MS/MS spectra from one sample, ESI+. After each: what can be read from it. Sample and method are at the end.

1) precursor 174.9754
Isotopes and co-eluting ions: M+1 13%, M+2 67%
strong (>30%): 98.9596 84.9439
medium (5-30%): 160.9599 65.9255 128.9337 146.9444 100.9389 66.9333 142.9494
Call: Reads as inorganic or metal-containing ion. It comes off at 723 s. Collision energy 60.

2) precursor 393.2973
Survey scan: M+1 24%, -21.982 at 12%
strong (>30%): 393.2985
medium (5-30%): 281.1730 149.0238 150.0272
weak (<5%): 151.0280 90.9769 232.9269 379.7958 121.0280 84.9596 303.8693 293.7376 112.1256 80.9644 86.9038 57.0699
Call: Best ion formula, uncertain: C22H42NaO4+. This spectrum alone may not be enough to confirm it. It comes off at 724 s. Collision energy 60.

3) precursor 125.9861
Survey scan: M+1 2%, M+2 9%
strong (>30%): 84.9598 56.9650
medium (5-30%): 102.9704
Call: Probably not a sample metabolite as such: calcium adduct ion, CaC3H4NO2+. It comes off at 724 s. Collision energy 60.

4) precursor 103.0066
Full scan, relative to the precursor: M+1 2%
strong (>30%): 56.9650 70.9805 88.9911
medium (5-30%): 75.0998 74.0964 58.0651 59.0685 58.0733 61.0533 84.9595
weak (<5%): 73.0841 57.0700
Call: Probably not a sample metabolite as such: calcium adduct ion, CaC2H7O2+. It comes off at 725 s. Collision energy 60.

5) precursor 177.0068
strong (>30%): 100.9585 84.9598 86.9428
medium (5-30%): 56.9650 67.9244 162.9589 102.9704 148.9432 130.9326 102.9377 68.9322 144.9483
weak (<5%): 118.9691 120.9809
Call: Reads as inorganic or metal-containing ion. The spectrum may be mixed. It comes off at 725 s. Collision energy 60.

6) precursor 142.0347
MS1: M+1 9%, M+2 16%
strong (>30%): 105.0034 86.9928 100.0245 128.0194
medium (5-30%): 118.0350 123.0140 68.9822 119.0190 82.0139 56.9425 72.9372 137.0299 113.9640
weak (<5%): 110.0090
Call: Neutral losses: C2H2O to 100.0245, C2H4O2 to 82.0139. It comes off at 725 s. Collision energy 60.

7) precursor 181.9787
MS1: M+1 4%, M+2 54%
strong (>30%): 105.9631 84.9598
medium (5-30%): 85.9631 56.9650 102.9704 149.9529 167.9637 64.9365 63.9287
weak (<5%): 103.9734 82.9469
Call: Reads as inorganic or metal-containing ion. It comes off at 725 s. Collision energy 60.

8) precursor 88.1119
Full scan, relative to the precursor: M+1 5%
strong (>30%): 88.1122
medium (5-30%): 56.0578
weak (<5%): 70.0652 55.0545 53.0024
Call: Best ion formula, uncertain: C5H14N+. It comes off at 725 s. Collision energy 60.

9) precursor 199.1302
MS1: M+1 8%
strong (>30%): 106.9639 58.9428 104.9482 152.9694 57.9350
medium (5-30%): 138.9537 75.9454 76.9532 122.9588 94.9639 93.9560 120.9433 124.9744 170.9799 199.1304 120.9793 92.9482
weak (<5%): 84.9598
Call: Reads as inorganic or metal-containing ion. It comes off at 725 s. Collision energy 60.

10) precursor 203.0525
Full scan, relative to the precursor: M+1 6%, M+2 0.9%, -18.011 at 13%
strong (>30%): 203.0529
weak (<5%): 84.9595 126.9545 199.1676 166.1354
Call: Reads as inorganic or metal-containing ion. A better scan would help confirm this. It comes off at 726 s. Collision energy 60.

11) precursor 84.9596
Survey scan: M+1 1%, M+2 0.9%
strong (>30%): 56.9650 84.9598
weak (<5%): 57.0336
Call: Reads as inorganic or metal-containing ion. It comes off at 726 s. Collision energy 60.

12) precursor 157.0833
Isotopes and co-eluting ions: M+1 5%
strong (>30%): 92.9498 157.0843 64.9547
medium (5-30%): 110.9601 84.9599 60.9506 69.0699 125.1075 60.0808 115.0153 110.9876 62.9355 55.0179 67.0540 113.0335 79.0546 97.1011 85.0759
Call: Small ions: 85.0759 C4H9N2+. It comes off at 726 s. Collision energy 60.

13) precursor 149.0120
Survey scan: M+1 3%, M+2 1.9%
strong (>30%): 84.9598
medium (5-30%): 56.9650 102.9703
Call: Probably not a sample metabolite as such: calcium adduct ion, CaC3H9O4+. It comes off at 727 s. Collision energy 60.

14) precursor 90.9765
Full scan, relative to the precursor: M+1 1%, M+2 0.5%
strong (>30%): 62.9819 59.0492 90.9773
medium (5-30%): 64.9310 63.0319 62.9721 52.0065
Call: Reads as inorganic or metal-containing ion. A better scan would help confirm this. It comes off at 727 s. Collision energy 60.

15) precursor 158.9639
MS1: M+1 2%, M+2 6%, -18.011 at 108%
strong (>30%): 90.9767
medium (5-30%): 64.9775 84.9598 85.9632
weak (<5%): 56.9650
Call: Reads as inorganic or metal-containing ion. It comes off at 727 s. Collision energy 60.

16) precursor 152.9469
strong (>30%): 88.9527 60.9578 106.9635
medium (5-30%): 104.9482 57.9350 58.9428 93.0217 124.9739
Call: Reads as inorganic or metal-containing ion. The spectrum may be mixed. It comes off at 727 s. Collision energy 60.

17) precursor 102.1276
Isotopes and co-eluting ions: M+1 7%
strong (>30%): 102.1279 [C6H16N+ precursor]
medium (5-30%): 74.0965 [C4H12N+ (loss of C2H4)] 58.0653 [C3H8N+ (loss of C3H8)] 57.0701 [C4H9+ (loss of C2H7N)]
weak (<5%): 72.0808 [C4H10N+ (loss of C2H6)] 59.0493 60.0526 70.0652 70.0733
Call: Tentatively Triethylamine, CCN(CC)CC (C6H15N, [M+H]+). Likely class: Organonitrogen compounds. It comes off at 728 s. Collision energy 60.
Ranked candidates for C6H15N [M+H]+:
  Triethylamine, CCN(CC)CC: 62%
  other: 38%

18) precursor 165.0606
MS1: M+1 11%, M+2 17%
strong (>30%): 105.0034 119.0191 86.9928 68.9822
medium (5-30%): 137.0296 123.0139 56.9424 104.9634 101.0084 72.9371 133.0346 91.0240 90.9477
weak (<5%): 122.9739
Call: Probably not a sample metabolite as such: magnesium adduct ion, MgC4H13O5+. It comes off at 728 s. Collision energy 60.

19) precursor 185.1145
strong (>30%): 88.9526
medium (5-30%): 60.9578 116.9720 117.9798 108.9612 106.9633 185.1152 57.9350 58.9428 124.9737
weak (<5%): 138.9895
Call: Reads as inorganic or metal-containing ion. The spectrum may be mixed. It comes off at 728 s. Collision energy 60.

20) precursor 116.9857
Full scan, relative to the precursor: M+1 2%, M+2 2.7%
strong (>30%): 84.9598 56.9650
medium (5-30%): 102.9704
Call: Reads as inorganic or metal-containing ion. It comes off at 728 s. Collision energy 60.

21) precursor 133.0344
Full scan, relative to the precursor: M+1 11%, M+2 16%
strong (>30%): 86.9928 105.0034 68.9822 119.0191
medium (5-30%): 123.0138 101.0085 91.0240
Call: Probably not a sample metabolite as such: magnesium adduct ion, MgC3H9O4+. It comes off at 728 s. Collision energy 60.

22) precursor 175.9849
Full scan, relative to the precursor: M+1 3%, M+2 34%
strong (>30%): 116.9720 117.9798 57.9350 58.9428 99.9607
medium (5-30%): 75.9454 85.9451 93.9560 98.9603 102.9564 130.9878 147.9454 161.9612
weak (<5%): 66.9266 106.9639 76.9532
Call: Reads as inorganic or metal-containing ion. It comes off at 729 s. Collision energy 60.

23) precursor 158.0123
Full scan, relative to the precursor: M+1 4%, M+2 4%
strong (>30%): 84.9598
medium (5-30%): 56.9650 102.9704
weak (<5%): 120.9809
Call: Probably not a sample metabolite as such: calcium adduct ion, CaC4H8NO3+. It comes off at 729 s. Collision energy 60.

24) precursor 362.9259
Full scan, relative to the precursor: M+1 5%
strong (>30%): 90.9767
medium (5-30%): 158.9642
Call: Probably not a sample metabolite as such: salt cluster ion, C5H5O10Na6+. It comes off at 729 s. Collision energy 60.

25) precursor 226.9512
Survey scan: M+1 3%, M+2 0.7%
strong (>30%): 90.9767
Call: Probably not a sample metabolite as such: salt cluster ion, C3H3O6Na4+. It comes off at 729 s. Collision energy 60.

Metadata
Sample origin: Cormus domestica
Acquired on: Thermo Q Exactive Orbitrap
Sample metadata: extract: ethanol:water 4:1; method: positive mode, data-dependent top5 MS2; material: fruit; time: T3 (ripening stage 3); chromatography: Reversed phase; ACQUITY UPLC BEH C18 (100 x 2.1mm,1.7um)
Title: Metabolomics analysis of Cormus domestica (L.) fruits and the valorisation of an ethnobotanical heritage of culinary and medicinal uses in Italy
